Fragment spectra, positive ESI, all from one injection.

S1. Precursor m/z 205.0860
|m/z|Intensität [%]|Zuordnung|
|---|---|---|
|170.9662|4||
|163.9680|8||
|149.0231|100|C8H5O3+|
|122.9421|8||
|121.0277|12|C7H5O2+|
|65.0406|6||
|57.0737|4||
-> [M+H-H2O]+ of C12H14O4; probably Monobutyl phthalate, CCCCOC(=O)c1ccccc1C(=O)O or a near isomer. Likely class: Benzene and substituted derivatives. Retention 8.4 min.
Chance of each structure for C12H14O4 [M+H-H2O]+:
  Monobutyl phthalate, CCCCOC(=O)c1ccccc1C(=O)O (0.39)
  other (0.61)

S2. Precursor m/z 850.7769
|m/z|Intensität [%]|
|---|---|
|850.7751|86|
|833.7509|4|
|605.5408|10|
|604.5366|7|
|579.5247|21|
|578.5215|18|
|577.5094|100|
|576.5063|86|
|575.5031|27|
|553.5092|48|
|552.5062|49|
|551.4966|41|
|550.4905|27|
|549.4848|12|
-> Composition C53H102NO6+; not identified further. What was isolated is the M+2 isotope of that ion. Retention 10.4 min.

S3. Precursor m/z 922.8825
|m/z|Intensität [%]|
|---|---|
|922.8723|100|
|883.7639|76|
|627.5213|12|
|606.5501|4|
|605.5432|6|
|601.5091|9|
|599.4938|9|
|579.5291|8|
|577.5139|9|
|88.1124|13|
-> Tentative composition C58H116NO6+. Retention 10.8 min.

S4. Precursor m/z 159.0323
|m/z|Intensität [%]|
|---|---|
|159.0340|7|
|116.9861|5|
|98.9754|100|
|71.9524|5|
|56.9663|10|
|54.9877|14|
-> Likely inorganic or metal-containing ion. Retention 11.6 min.

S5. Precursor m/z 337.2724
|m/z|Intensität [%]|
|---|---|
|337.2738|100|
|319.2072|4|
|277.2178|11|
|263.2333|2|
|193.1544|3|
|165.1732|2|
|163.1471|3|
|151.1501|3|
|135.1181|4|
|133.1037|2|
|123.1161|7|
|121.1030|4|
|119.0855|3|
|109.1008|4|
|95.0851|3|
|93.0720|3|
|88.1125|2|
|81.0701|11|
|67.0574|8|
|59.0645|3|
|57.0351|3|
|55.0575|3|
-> Tentatively the lipid MG 18:2 (C21H38O4, [M+H-H2O]+). Retention 9.9 min.

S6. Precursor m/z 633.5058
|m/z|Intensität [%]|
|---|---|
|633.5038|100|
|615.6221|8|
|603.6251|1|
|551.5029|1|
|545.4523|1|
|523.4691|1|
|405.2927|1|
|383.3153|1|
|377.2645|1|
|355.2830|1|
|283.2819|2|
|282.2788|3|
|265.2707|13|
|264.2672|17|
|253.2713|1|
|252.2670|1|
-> Composition C37H70NaO6+; not identified further. Another ion of the same compound would help confirm this. Retention 8.3 min.

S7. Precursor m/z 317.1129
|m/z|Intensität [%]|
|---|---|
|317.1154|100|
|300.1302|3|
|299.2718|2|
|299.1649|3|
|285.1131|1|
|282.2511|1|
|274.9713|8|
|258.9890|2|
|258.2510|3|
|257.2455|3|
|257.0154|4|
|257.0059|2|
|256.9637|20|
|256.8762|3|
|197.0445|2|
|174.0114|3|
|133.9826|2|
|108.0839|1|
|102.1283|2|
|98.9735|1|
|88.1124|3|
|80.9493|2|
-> Low-mass fragments fit 102.1283 C6H16N+, 88.1124 C5H14N+. Retention 12.0 min.

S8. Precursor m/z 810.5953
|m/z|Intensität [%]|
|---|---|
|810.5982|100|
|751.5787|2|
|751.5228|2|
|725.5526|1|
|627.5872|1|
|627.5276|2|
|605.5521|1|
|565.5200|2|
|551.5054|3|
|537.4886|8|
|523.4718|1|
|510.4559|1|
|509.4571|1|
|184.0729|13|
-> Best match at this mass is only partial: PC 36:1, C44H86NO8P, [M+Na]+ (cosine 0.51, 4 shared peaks). Neutral losses: C3H9N to 751.5228. Retention 11.8 min.

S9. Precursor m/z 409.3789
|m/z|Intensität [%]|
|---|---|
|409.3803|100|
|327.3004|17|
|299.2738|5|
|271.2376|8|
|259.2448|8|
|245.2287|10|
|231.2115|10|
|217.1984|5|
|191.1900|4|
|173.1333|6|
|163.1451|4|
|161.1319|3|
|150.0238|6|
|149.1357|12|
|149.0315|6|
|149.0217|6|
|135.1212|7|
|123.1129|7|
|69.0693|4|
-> Low-mass fragments fit 173.1333 C13H17+, 161.1319 C12H17+, 69.0693 C5H9+. Retention 9.7 min.

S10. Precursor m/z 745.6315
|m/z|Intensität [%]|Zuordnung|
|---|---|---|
|745.6314|100|C47H85O6+ (precursor)|
|743.2074|1||
|729.6003|4|C46H81O6+|
|727.7258|2||
|727.6184|13|C47H83O5+|
|713.6866|2||
|663.5670|1|C45H75O3+|
|601.5210|3|C39H69O4+|
|573.4879|7|C37H65O4+|
|545.4584|3|C35H61O4+|
|517.4199|2|C33H57O4+|
|489.3925|9|C31H53O4+|
|467.4076|15|C29H55O4+|
|439.3763|2|C27H51O4+|
|317.2447|3|C21H33O2+|
|313.2722|1|C19H37O3+|
|261.2198|9|C18H29O+|
|243.2086|1|C18H27+|
|233.2246|1|C17H29+|
|229.1780|1|C13H25O3+|
|184.0728|2|C9H12O4+•|
|155.1397|1||
-> Likely formula C47H84O6 ([M+H]+, ion C47H85O6+). Likely class: Glycerolipids. Retention 9.4 min.

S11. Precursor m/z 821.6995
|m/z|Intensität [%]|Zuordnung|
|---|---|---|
|819.0864|4||
|804.7141|7||
|604.5369|15|C39H72O4+•|
|603.5336|5|C39H71O4+|
|578.5211|20||
|577.5168|9|C37H69O4+|
|576.5053|91|C37H68O4+•|
|575.5021|52|C37H67O4+|
|550.4907|40||
|549.4858|21|C35H65O4+|
|548.4741|100||
|547.4709|66|C35H63O4+|
|524.4734|89||
|523.4707|63|C33H63O4+|
|522.4592|46||
|521.4556|28|C33H61O4+|
|520.4431|5||
|263.2365|5|C18H31O+|
-> Tentative composition C54H93O5+. Another ion of the same compound would help confirm this. Retention 10.1 min.

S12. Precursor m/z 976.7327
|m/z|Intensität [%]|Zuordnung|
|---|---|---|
|976.7419|100|C57H103NO9P+ (precursor)|
|973.6127|1||
|851.7003|2||
|677.6107|2||
|676.5237|1|C37H75NO7P+|
|673.5151|5|C38H74O7P+|
|655.5413|2|C39H76O5P+|
|654.5408|2||
|649.5223|3||
|648.5050|2||
|647.5011|5|C36H72O7P+|
|627.5353|3|C41H71O4+|
|626.5178|1||
|625.5172|17||
|623.5014|3||
|604.5360|1||
|601.5147|9|C39H69O4+|
|599.5067|2||
|389.2962|1||
|339.2869|4|C21H39O3+|
|337.2729|1|C21H37O3+|
|287.2371|2|C20H31O+|
-> Tentative composition C57H103NO9P+. Retention 10.1 min.
Chance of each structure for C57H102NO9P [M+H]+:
  CCC=CCC=CCC=CCC=CCCCCCCC(=O)OCC(COP(=O)(O)OCCNC(=O)CCCCCCCCCCCCC)OC(=O)CCCCC=CCCCCCCCCCCC (0.15)
  CCC=CCC=CCC=CCC=CCCCCCCC(=O)OCC(COP(=O)(O)OCCNC(=O)CCCCCCCCCCCCC)OC(=O)CCCCCCCCCC=CCCCCCC (0.10)
  CCC=CCC=CCC=CCC=CCCCCCCC(=O)OC(COC(=O)CCCCC=CCCCCCCCCCCC)COP(=O)(O)OCCNC(=O)CCCCCCCCCCCCC (0.04)
  CCC=CCC=CCC=CCC=CCCCCCCC(=O)OC(COC(=O)CCCCCCCC=CCCCCCCCC)COP(=O)(O)OCCNC(=O)CCCCCCCCCCCCC (0.04)
  CCC=CCC=CCC=CCC=CCCCCCCC(=O)OC(COC(=O)CCCCCCCCCC=CCCCCCC)COP(=O)(O)OCCNC(=O)CCCCCCCCCCCCC (0.03)
  other (0.64)

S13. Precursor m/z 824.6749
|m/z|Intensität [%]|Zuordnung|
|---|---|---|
|824.6710|100|C52H90NO6+ (precursor)|
|807.6463|2|C52H87O6+|
|793.6314|5|C51H85O6+|
|765.5865|4||
|641.5961|1|C47H77+|
|623.4990|2|C41H67O4+|
|601.5161|34|C39H69O4+|
|551.4934|2||
|551.4080|4|C36H55O4+|
|527.4086|13|C34H55O4+|
|525.3898|11|C34H53O4+|
|501.3893|3|C32H53O4+|
|479.4035|2||
|339.2863|2|C21H39O3+|
|184.0712|2||
|161.1321|3|C12H17+|
-> Tentative composition C52H90NO6+. Retention 9.4 min.

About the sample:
Sample origin: Homo sapiens
Preparation in this study: Serum lipid extraction.
Study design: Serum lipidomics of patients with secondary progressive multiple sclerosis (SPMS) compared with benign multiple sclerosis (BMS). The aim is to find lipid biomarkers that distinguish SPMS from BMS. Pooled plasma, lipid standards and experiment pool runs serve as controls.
This injection: clinical group: benign multiple sclerosis; method: LC-QTOF positive mode; material: serum
Title: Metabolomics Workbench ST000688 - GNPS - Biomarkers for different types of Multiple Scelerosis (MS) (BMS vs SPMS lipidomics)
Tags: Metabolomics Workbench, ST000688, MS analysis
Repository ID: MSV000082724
